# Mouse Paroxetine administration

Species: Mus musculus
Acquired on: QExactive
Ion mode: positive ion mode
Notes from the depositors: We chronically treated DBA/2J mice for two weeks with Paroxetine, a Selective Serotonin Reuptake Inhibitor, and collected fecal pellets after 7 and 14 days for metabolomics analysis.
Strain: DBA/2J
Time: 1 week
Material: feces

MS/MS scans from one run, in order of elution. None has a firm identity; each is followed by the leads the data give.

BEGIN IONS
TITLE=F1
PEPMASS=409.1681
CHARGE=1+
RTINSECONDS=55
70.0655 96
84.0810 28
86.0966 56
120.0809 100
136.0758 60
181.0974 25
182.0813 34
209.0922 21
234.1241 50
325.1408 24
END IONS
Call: Small ions: 86.0966 C5H12N+, 84.0810 C5H10N+, 70.0655 C4H8N+. No confident formula. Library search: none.

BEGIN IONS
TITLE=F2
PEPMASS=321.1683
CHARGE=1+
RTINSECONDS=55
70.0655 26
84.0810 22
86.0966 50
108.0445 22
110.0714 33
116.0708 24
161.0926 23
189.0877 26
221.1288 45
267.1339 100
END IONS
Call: Small ions: 116.0708 C5H10NO2+, 86.0966 C5H12N+, 84.0810 C5H10N+, 70.0655 C4H8N+. No confident formula. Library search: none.

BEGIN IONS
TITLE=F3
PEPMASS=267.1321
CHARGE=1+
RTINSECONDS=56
70.0656 24 C4H8N+
72.0812 35 C4H10N+
73.0288 20 C3H5O2+
84.0810 31 C5H10N+
86.0967 37 C5H12N+
112.0871 26
120.0809 55
136.0757 29 C8H10NO+
179.1158 28
267.1324 100 precursor
END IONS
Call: Ion formula probably C13H19N2O4+.

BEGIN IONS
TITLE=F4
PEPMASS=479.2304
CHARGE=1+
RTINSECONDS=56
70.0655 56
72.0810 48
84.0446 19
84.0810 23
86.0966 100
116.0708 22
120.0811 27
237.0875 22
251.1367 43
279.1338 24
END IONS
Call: Small ions: 116.0708 C5H10NO2+, 86.0966 C5H12N+, 84.0810 C5H10N+, 84.0446 C4H6NO+, 72.0810 C4H10N+, 70.0655 C4H8N+. No confident formula. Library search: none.

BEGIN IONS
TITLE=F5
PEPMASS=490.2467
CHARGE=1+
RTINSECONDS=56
70.0655 31 C4H8N+
72.0812 58 C4H10N+
84.0446 18 C4H6NO+
84.0811 18 C5H10N+
86.0966 100 C5H12N+
102.0552 21 C4H8NO2+
173.1284 29 C8H17N2O2+
187.0711 15 C7H11N2O4+
201.1233 18 C9H17N2O3+
215.1399 15 C10H19N2O3+
END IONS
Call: Ion formula probably C20H36N5O9+.

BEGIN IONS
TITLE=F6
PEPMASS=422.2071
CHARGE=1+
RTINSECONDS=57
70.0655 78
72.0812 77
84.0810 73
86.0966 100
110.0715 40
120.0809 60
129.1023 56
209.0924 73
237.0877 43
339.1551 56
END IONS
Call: Candidate ion formulas, none certain: C24H28N3O4+ (score 0.72, explains 91%). If right, neutral C24H27N3O4, [M+H]+. Assuming C24H28N3O4+: fragments: 237.0877 C11H13N2O4+, 209.0924 C10H13N2O3+, 129.1023 C6H13N2O+, 110.0715 C5H8N3+, 86.0966 C5H12N+, 84.0810 C5H10N+, 72.0812 C4H10N+, 70.0655 C4H8N+. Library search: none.

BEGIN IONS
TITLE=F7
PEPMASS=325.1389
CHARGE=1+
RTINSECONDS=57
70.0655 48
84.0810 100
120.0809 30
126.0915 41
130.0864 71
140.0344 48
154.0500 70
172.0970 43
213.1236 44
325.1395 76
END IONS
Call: Small ions: 140.0344 C6H6NO3+, 84.0810 C5H10N+, 70.0655 C4H8N+. Candidate ion formulas, none certain: C15H21N2O6+ (score 0.43, explains 91%). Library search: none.

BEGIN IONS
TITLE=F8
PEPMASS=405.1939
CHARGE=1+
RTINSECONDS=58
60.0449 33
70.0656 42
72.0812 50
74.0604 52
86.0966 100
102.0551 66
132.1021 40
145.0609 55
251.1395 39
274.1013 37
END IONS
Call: Small ions: 145.0609 C5H9N2O3+, 102.0551 C4H8NO2+, 86.0966 C5H12N+, 74.0604 C3H8NO+, 72.0812 C4H10N+, 70.0656 C4H8N+, 60.0449 C2H6NO+. No confident formula. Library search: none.

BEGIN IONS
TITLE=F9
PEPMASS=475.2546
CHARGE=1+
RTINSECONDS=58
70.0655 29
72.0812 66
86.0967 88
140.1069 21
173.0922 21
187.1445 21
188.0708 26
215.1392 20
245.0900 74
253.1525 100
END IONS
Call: Small ions: 86.0967 C5H12N+, 72.0812 C4H10N+, 70.0655 C4H8N+. No confident formula. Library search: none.

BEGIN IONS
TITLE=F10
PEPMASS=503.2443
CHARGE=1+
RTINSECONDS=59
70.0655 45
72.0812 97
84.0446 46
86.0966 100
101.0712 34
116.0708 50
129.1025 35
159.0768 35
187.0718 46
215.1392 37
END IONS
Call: Small ions: 129.1025 C6H13N2O+, 116.0708 C5H10NO2+, 101.0712 C4H9N2O+, 86.0966 C5H12N+, 84.0446 C4H6NO+, 72.0812 C4H10N+, 70.0655 C4H8N+. Candidate ion formulas, none certain: C19H39N2O13+ (score 0.14, explains 96%). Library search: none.

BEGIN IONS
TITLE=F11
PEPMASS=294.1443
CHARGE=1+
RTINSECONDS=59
72.0812 17 C4H10N+
83.0606 57 C4H7N2+
84.0446 49 C4H6NO+
84.0810 32 C5H10N+
86.0966 31 C5H12N+
120.0809 100
166.0865 71 C9H12NO2+
231.1129 44 C13H15N2O2+ (loss of CH5NO2)
276.1343 99 C14H18N3O3+ (loss of H2O)
277.1146 35
END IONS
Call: Tentatively Gln-Phe, NC(=O)CCC(N)C(=O)NC(Cc1ccccc1)C(=O)O or a related isomer (C14H19N3O4, [M+H]+).
Possible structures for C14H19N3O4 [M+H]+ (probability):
  Gln-Phe, NC(=O)CCC(N)C(=O)NC(Cc1ccccc1)C(=O)O, p=0.66
  something else, p=0.34

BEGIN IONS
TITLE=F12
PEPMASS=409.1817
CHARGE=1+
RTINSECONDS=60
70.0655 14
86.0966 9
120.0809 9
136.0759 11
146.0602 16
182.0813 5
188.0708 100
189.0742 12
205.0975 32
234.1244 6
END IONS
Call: Small ions: 86.0966 C5H12N+, 70.0655 C4H8N+. No confident formula. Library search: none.

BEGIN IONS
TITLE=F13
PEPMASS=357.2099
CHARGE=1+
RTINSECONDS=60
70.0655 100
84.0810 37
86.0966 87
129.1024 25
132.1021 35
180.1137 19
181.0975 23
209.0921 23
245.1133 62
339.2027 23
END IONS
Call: Small ions: 86.0966 C5H12N+, 84.0810 C5H10N+, 70.0655 C4H8N+. No confident formula. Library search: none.

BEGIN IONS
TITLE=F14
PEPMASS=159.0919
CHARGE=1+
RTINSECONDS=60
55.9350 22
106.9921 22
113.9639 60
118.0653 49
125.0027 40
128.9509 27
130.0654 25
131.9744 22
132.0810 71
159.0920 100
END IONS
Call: Composition C10H11N2+; not identified further.

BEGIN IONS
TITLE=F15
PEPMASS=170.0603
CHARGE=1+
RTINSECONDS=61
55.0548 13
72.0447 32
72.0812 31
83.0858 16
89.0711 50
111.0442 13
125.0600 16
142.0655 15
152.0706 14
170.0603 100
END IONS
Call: Ion formula probably C11H8NO+. Another ion of the same compound would help confirm this.

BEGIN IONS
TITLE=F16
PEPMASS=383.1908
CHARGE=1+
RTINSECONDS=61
70.0655 52 C4H8N+
72.0811 18 C4H10N+
84.0810 28 C5H10N+
86.0966 30 C5H12N+
110.0716 18 C5H8N3+
120.0809 18
136.0761 20 C8H10NO+
215.1394 30
270.1060 72 C9H17N3NaO5+
383.1905 100 precursor
END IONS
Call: Ion C15H28N4NaO6+, likely [M+Na]+ of C15H28N4O6; structure open.

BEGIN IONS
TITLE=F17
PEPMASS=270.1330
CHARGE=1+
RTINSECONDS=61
67.0547 3 C5H7+
70.0656 4 C4H8N+
72.0811 3 C4H10N+
84.0810 5 C5H10N+
85.0650 10 C5H9O+
86.0967 5 C5H12N+
140.0708 25 C7H10NO2+
224.1285 25 C12H18NO3+ (loss of CH2O2)
225.1325 3
270.1336 100 precursor
END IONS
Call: Ion C13H20NO5+, likely [M+H]+ of C13H19NO5; structure open. This scan alone may not settle the call.

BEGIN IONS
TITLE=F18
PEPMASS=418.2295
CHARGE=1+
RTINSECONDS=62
70.0655 30 C4H8N+
72.0811 32 C4H10N+
74.0604 26 C3H8NO+
84.0810 24 C5H10N+
86.0966 100 C5H12N+
102.0551 20 C4H8NO2+
132.1022 22 C6H14NO2+
143.1180 35 C7H15N2O+
173.1286 28 C8H17N2O2+
201.1235 24 C9H17N2O3+
END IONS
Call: Ion formula probably C17H32N5O7+.

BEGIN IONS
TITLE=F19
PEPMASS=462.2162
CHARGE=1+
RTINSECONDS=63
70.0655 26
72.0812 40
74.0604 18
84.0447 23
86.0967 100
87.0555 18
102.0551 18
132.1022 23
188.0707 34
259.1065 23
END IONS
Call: Small ions: 132.1022 C6H14NO2+, 102.0551 C4H8NO2+, 87.0555 C3H7N2O+, 86.0967 C5H12N+, 84.0447 C4H6NO+, 74.0604 C3H8NO+, 72.0812 C4H10N+, 70.0655 C4H8N+. No confident formula. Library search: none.

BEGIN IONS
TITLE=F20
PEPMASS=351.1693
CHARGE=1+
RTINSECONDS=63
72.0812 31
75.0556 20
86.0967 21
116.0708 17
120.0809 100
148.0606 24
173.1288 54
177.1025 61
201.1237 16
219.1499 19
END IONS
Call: Small ions: 116.0708 C5H10NO2+, 86.0967 C5H12N+, 75.0556 C2H7N2O+, 72.0812 C4H10N+. No confident formula. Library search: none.

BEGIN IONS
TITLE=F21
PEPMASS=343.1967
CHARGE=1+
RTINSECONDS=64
70.0655 100 C4H8N+
72.0811 17 C4H10N+
86.0966 42 C5H12N+
105.0337 22 C7H5O+
163.0756 30 C10H11O2+
229.1550 44 C11H21N2O3+
239.1391 33 C12H19N2O3+
267.1333 26 C13H19N2O4+ (loss of C2H8N2O)
309.1436 41
343.1929 22
END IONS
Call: Tentatively Asn-Pro-Ile, CCC(C)C(NC(=O)C1CCCN1C(=O)C(N)CC(N)=O)C(=O)O or a related isomer (C15H26N4O5, [M+H]+).
Possible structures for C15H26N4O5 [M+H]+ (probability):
  Asn-Pro-Ile, CCC(C)C(NC(=O)C1CCCN1C(=O)C(N)CC(N)=O)C(=O)O, p=0.14
  Asn-Pro-Leu, CC(C)CC(NC(=O)C1CCCN1C(=O)C(N)CC(N)=O)C(=O)O, p=0.08
  something else, p=0.78

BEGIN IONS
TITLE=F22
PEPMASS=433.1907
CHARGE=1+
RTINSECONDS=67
84.0446 37 C4H6NO+
86.0966 90 C5H12N+
102.0551 100 C4H8NO2+
132.1021 45 C6H14NO2+
145.0609 35 C5H9N2O3+
159.0769 30 C6H11N2O3+
173.0559 46 C6H9N2O4+
187.0716 43 C7H11N2O4+
243.1332 28 C11H19N2O4+
302.0974 41 C11H16N3O7+
END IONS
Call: Ion C17H29N4O9+, likely [M+H]+ of C17H28N4O9; structure open. This scan alone may not settle the call.

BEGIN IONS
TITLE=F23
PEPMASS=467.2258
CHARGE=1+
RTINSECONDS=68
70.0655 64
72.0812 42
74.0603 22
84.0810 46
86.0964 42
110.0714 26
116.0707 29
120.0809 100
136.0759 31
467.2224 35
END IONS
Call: Small ions: 116.0707 C5H10NO2+, 86.0964 C5H12N+, 84.0810 C5H10N+, 74.0603 C3H8NO+, 72.0812 C4H10N+, 70.0655 C4H8N+. No confident formula. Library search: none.

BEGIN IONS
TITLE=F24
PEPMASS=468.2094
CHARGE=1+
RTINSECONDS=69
70.0655 56 C4H8N+
72.0811 41 C4H10N+
84.0810 45 C5H10N+
86.0967 44 C5H12N+
87.0554 36 C3H7N2O+
110.0714 35 C5H8N3+
120.0808 89
188.0707 55 C11H10NO2+
229.0975 100 C13H13N2O2+
241.1054 38 C10H15N3O4+•
END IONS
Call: Ion formula probably C20H30N5O8+.

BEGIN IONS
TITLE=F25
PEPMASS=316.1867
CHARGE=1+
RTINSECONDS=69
70.0655 100 C4H8N+
72.0811 15 C4H10N+
86.0966 40 C5H12N+
105.0336 16 C7H5O+
149.0599 93 C9H9O2+
157.0974 52 C7H13N2O2+
159.1130 22 C7H15N2O2+
185.0923 36 C8H13N2O3+
229.1549 52 C11H21N2O3+ (loss of C3H5NO2)
316.1855 16 precursor
END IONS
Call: Tentatively Ser-Pro-Ile, CCC(C)C(NC(=O)C1CCCN1C(=O)C(N)CO)C(=O)O or a related isomer (C14H25N3O5, [M+H]+).
Possible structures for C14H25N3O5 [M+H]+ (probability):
  Ser-Pro-Ile, CCC(C)C(NC(=O)C1CCCN1C(=O)C(N)CO)C(=O)O, p=0.14
  something else, p=0.86

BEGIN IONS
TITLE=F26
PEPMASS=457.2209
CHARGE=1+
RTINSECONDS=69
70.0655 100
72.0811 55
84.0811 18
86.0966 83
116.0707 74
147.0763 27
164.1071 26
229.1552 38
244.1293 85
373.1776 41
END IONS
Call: Small ions: 147.0763 C5H11N2O3+, 116.0707 C5H10NO2+, 86.0966 C5H12N+, 84.0811 C5H10N+, 72.0811 C4H10N+, 70.0655 C4H8N+. No confident formula. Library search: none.

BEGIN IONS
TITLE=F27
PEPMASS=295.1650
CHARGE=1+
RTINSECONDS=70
69.0703 5 C5H9+
84.0446 16 C4H6NO+
86.0966 100 C5H12N+
87.0998 5
120.0809 37
164.0932 4
166.0864 31 C9H12NO2+
182.0813 7 C9H12NO3+
231.1130 19 C13H15N2O2+ (loss of C2H8O2)
277.1180 13
END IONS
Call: Tentatively H-Leu-Tyr-OH, CC(C)CC(N)C(=O)NC(Cc1ccc(O)cc1)C(=O)O or a related isomer (C15H22N2O4, [M+H]+).
Possible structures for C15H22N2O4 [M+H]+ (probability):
  H-Leu-Tyr-OH, CC(C)CC(N)C(=O)NC(Cc1ccc(O)cc1)C(=O)O, p=0.55
  Ile-Tyr, CCC(C)C(N)C(=O)NC(Cc1ccc(O)cc1)C(=O)O, p=0.11
  something else, p=0.34

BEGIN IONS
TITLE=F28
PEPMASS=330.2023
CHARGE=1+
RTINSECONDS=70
70.0655 100 C4H8N+
72.0811 18 C4H10N+
86.0966 36 C5H12N+
88.0217 16
116.0708 12 C5H10NO2+
130.0322 11
183.1494 17 C10H19N2O+
211.1443 17 C11H19N2O2+
217.1187 94 C9H17N2O4+
330.2024 19 precursor
END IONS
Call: Tentatively Ile-Pro-Thr, CCC(C)C(N)C(=O)N1CCCC1C(=O)NC(C(=O)O)C(C)O or a related isomer (C15H27N3O5, [M+H]+). Likely class: Carboxylic acids and derivatives.
Possible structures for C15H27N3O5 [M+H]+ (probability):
  Ile-Pro-Thr, CCC(C)C(N)C(=O)N1CCCC1C(=O)NC(C(=O)O)C(C)O, p=0.58
  Leu-Pro-Thr, CC(C)CC(N)C(=O)N1CCCC1C(=O)NC(C(=O)O)C(C)O, p=0.12
  something else, p=0.30

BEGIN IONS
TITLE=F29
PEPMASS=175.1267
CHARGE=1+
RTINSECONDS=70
75.0266 100 C3H7S+
76.0299 3
84.0810 2
85.0286 2
87.0442 6
97.0078 2
106.9921 5
125.0027 11
158.0031 3
175.1267 37 precursor
END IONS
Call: Ion C8H19N2S+, likely [M+H]+ of C8H18N2S; structure open.
Possible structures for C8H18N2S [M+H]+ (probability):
  N-(2-methylsulfanylethyl)piperidin-4-amine, CSCCNC1CCNCC1, p=0.39
  something else, p=0.61

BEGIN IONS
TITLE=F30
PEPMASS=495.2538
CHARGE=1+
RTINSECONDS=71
70.0655 29 C4H8N+
72.0812 22 C4H10N+
84.0810 17 C5H10N+
86.0965 43 C5H12N+
120.0809 25
150.0919 21 C9H12NO+
164.1070 30 C10H14NO+
309.1803 100 C16H25N2O4+
310.1830 22
345.2017 24
END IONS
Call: Ion formula probably C22H35N6O7+. This scan alone may not settle the call.
